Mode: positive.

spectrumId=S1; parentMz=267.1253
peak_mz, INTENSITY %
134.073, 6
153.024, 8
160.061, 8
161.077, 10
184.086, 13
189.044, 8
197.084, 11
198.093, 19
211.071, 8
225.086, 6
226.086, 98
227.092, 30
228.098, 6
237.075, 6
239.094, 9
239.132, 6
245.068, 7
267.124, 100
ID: Candidate ion formulas, none certain: C15H15N4O+ (score 0.22, explains 42%). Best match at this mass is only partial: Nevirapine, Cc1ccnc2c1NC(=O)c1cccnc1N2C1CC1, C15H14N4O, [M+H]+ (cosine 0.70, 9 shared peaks). Retention 4.1 min.

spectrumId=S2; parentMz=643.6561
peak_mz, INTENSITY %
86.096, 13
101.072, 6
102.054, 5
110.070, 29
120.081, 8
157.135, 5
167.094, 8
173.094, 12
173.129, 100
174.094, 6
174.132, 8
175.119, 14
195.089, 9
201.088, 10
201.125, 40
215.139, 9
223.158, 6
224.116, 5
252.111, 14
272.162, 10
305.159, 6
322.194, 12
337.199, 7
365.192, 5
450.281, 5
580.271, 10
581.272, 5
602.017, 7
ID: Small ions: 120.081 C8H10N+, 110.070 C5H8N3+, 101.072 C4H9N2O+, 86.096 C5H12N+. Retention 4.1 min.

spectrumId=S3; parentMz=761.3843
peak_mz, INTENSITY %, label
86.097, 5, C5H12N+
120.080, 5, C8H10N+
155.083, 8, 
201.124, 10, C9H17N2O3+
229.117, 10, C10H17N2O4+
269.125, 23, 
270.114, 8, 
271.109, 6, 
280.130, 18, 
328.193, 5, C9H26N7O6+
337.149, 5, C14H25O9+
338.156, 8, 
389.181, 9, 
417.181, 14, 
418.184, 4, 
434.204, 100, 
435.204, 22, 
436.212, 8, C26H30NO5+
533.271, 6, 
644.009, 8, 
ID: Best ion formula, uncertain: C35H53N8O11+. Retention 4.1 min.
Possible structures for C35H52N8O11 [M+H]+ (probability): CCC(C)C(NC(=O)C(N)CC(=O)O)C(=O)NC(C(=O)N1CCCC1C(=O)NCC(=O)NC(CC(N)=O)C(=O)NC(Cc1ccccc1)C(=O)O)C(C)C (in silico) (0.10); not listed (0.90)

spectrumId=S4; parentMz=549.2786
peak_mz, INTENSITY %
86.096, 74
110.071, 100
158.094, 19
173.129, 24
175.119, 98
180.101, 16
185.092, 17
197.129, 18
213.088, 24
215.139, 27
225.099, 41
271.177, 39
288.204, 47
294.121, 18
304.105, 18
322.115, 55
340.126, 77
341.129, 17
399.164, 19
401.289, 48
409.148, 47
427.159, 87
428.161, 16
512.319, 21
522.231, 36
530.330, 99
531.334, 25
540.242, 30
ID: Small ions: 110.071 C5H8N3+, 86.096 C5H12N+. Retention 4.2 min.

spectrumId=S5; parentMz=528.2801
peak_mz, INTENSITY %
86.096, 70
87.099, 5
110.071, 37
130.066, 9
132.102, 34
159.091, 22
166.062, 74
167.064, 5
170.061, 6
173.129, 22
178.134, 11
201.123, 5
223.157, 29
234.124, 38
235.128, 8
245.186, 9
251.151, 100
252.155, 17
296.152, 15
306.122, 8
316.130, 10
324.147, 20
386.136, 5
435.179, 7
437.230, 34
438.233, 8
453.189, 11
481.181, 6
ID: Small ions: 159.091 C10H11N2+, 132.102 C6H14NO2+, 110.071 C5H8N3+, 86.096 C5H12N+. Retention 4.2 min.

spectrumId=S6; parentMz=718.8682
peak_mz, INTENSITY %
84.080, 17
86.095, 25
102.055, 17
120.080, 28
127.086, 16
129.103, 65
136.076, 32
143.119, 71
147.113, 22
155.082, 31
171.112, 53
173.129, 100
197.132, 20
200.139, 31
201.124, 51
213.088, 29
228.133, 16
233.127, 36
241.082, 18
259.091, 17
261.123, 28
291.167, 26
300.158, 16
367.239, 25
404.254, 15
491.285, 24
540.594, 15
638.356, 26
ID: Small ions: 147.113 C6H15N2O2+, 136.076 C8H10NO+, 129.103 C6H13N2O+, 120.080 C8H10N+, 102.055 C4H8NO2+, 84.080 C5H10N+. Retention 4.3 min.

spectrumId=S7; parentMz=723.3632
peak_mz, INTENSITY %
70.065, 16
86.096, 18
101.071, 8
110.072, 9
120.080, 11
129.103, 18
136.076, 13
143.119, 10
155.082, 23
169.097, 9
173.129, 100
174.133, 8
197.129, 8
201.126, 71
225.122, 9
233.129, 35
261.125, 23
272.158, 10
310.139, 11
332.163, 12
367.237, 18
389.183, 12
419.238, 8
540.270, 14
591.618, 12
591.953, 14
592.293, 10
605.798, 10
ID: Small ions: 155.082 C7H11N2O2+, 136.076 C8H10NO+, 129.103 C6H13N2O+, 120.080 C8H10N+, 101.071 C4H9N2O+, 86.096 C5H12N+, 70.065 C4H8N+. Retention 4.3 min.

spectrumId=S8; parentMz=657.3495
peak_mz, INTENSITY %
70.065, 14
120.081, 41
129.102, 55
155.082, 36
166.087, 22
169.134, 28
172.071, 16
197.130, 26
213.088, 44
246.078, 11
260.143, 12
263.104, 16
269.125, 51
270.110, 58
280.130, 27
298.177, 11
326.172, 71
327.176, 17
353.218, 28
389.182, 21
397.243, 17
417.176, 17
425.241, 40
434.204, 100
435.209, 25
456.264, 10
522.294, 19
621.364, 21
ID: Small ions: 172.071 C6H10N3O3+, 169.134 C9H17N2O+, 166.087 C9H12NO2+, 129.102 C6H13N2O+, 120.081 C8H10N+, 70.065 C4H8N+. Retention 4.3 min.

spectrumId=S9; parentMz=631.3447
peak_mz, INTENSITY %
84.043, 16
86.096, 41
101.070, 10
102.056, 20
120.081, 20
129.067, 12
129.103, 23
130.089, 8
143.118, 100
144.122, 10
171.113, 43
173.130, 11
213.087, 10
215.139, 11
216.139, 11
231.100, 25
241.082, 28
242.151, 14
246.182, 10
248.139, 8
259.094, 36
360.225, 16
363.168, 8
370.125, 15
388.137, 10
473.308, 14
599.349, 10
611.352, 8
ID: Small ions: 129.103 C6H13N2O+, 120.081 C8H10N+, 102.056 C4H8NO2+, 101.070 C4H9N2O+, 86.096 C5H12N+. Retention 4.3 min.

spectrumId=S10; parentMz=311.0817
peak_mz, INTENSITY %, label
92.049, 16, C6H6N+ (*c1ccc(N)cc1)
108.044, 40, C6H6NO+
109.047, 3, 
127.051, 4, C5H7N2O2+ (loss of C7H8N2O2S)
141.054, 5, 
154.062, 11, C6H8N3O2+ (*Nc1cc(OC)nc(OC)n1)
155.069, 7, 
156.011, 36, C6H6NO2S+ (*S(=O)(=O)c1ccc(N)cc1)
156.077, 100, C6H10N3O2+ (*Nc1cc(OC)nc(OC)n1)
157.080, 7, 
173.059, 8, 
218.024, 8, C6H8N3O4S+ (*S(=O)(=O)Nc1cc(OC)nc(OC)n1)
230.080, 4, 
245.105, 11, 
311.081, 14, precursor
ID: [M+H]+ of C12H14N4O4S, probably Sulfadimethoxine, COc1cc(NS(=O)(=O)c2ccc(N)cc2)nc(OC)n1. Retention 4.4 min.
Possible structures for C12H14N4O4S [M+H]+ (probability): Sulfadimethoxine, COc1cc(NS(=O)(=O)c2ccc(N)cc2)nc(OC)n1 (0.79); sulphamoprine, COc1cc(OC)nc(NS(=O)(=O)c2ccc(N)cc2)n1 (0.09); Sulfadoxine, COc1ncnc(NS(=O)(=O)c2ccc(N)cc2)c1OC (0.05); not listed (0.07)

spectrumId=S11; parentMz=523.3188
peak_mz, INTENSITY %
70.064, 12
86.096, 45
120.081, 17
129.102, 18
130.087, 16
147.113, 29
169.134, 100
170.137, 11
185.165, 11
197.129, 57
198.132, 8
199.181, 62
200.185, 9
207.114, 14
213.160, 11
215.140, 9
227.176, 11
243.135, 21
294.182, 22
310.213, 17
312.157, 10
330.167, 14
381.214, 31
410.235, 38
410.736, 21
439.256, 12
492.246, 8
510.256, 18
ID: Small ions: 169.134 C9H17N2O+, 147.113 C6H15N2O2+, 130.087 C6H12NO2+, 129.102 C6H13N2O+, 120.081 C8H10N+, 86.096 C5H12N+, 70.064 C4H8N+. Retention 4.4 min.

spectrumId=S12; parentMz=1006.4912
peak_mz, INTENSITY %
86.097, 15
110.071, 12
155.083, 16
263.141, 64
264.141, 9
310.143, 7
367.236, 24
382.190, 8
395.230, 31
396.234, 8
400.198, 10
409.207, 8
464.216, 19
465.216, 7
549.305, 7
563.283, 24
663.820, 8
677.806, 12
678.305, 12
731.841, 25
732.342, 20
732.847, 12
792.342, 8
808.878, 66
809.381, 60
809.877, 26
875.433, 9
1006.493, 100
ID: Small ions: 110.071 C5H8N3+, 86.097 C5H12N+. Retention 4.5 min.

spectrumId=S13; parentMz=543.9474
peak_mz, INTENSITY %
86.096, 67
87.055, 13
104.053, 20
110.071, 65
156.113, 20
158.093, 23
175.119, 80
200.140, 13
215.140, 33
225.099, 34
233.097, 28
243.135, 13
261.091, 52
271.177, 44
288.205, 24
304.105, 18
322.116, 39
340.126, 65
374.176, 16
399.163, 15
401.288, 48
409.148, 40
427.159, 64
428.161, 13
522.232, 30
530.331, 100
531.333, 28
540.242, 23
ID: Small ions: 110.071 C5H8N3+, 87.055 C3H7N2O+, 86.096 C5H12N+. Retention 4.5 min.

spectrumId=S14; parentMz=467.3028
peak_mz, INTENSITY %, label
112.074, 3, 
137.060, 18, C8H9O2+
155.118, 52, C8H15N2O+
156.121, 6, 
175.077, 6, 
183.113, 12, C9H15N2O2+
203.071, 100, C12H11O3+
204.074, 22, 
250.157, 8, 
268.171, 14, C18H22NO+ (loss of C9H17N3O2)
269.173, 4, 
285.198, 8, 
288.160, 98, C17H22NO3+ (loss of C10H17N3)
289.163, 33, 
290.167, 4, 
ID: Best ion formula, uncertain: C27H39N4O3+. Retention 4.6 min.
Possible structures for C27H38N4O3 [M+H]+ (probability): CC(C)C(C(=O)NC(Cc1ccccc1)CC(O)C(N)Cc1ccccc1)N1CCCNC1=O (0.38); not listed (0.62)

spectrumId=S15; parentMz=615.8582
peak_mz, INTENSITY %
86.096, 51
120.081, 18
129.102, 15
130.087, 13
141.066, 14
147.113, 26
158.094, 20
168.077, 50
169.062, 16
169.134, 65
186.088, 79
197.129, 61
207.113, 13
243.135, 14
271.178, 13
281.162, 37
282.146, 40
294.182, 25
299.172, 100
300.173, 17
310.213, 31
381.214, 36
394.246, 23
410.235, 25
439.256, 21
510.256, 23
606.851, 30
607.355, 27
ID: Small ions: 169.134 C9H17N2O+, 147.113 C6H15N2O2+, 141.066 C6H9N2O2+, 130.087 C6H12NO2+, 129.102 C6H13N2O+, 120.081 C8H10N+, 86.096 C5H12N+. Retention 4.6 min.

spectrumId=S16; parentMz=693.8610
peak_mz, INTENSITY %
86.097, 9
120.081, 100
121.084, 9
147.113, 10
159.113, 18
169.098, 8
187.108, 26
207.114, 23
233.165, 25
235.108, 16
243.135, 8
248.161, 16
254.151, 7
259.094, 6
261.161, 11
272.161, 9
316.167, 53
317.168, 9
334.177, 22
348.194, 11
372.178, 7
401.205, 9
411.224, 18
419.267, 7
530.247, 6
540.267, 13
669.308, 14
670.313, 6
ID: Small ions: 147.113 C6H15N2O2+, 120.081 C8H10N+, 86.097 C5H12N+. Retention 4.7 min.

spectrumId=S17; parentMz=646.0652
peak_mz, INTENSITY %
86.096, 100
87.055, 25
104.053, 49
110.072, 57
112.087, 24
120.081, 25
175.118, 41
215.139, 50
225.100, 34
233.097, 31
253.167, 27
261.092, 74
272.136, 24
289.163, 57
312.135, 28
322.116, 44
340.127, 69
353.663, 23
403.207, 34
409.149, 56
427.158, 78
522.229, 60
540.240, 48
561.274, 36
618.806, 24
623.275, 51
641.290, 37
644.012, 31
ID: Small ions: 120.081 C8H10N+, 112.087 C5H10N3+, 87.055 C3H7N2O+, 86.096 C5H12N+. Retention 4.8 min.

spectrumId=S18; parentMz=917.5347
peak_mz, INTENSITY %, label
169.134, 35, C9H17N2O+
197.130, 65, 
199.183, 9, 
227.175, 19, C12H23N2O2+
243.131, 15, 
253.118, 20, C12H17N2O4+
310.215, 56, 
311.217, 15, 
324.233, 21, C22H30NO+
330.165, 11, C14H24N3O6+
395.304, 16, 
411.268, 9, 
423.297, 50, 
424.299, 17, 
439.257, 59, 
440.259, 10, 
495.248, 9, 
526.290, 17, C29H40N3O6+
536.383, 22, 
537.388, 11, 
552.341, 15, 
665.422, 30, 
666.430, 16, 
691.368, 100, 
692.367, 38, 
752.456, 17, 
753.462, 9, C38H65N4O11+ (loss of C7H8N4O)
917.536, 58, precursor
ID: Best ion formula, uncertain: C45H73N8O12+. Retention 4.9 min.

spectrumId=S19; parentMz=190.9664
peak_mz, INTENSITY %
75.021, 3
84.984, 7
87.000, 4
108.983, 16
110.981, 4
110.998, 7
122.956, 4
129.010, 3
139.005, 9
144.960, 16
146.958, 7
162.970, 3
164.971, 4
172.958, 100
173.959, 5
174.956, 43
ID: Likely formula C7H4Cl2O2 ([M+H]+, ion C7H5Cl2O2+). Retention 4.9 min.

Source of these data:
Source: Homo sapiens
Instrument: maXis
Study design: Human plasma from a cohort with HIV, AIDS and depression, plus healthy participants, was profiled to test a low-biomass untargeted metabolomics protocol. Groups are defined by health status, and extraction blanks are included.
Sample: material: blood plasma; clinical group: HIV infection; method: C18 reverse phase, positive ESI, Bruker maXis Impact HD; extract: ethanol-water (9:1)
Project: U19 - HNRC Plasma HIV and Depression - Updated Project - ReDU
